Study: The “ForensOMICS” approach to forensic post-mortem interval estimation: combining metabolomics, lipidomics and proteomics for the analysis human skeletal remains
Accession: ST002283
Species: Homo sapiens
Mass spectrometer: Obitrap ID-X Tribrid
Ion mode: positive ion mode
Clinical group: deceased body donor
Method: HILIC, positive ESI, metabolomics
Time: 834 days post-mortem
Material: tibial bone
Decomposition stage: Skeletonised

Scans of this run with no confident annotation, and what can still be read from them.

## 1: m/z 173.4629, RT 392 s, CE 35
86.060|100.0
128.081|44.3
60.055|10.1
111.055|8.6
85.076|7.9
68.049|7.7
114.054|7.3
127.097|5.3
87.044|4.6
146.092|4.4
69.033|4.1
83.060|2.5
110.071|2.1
No confident match or formula. The spectrum may be mixed.

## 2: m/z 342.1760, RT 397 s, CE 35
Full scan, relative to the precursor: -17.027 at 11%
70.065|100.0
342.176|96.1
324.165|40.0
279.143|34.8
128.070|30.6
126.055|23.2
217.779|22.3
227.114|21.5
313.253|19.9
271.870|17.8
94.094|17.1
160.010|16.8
Best ion formula, uncertain: C14H24N5O5+. Estimated probability 0.52.
Annotated peaks: 342.176 = C14H24N5O5+ precursor | 324.165 = C14H22N5O4+ (H2O lost) | 279.143 = C13H19N4O3+ (CH5NO2 lost) | 227.114 = C11H17NO4+• | 128.070 = C6H10NO2+ | 126.055 = C6H8NO2+ | 70.065 = C4H8N+

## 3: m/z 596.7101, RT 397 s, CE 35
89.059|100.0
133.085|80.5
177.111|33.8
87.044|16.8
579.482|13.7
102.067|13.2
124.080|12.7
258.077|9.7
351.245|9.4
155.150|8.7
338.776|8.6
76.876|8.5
No confident match or formula. The spectrum may be mixed.
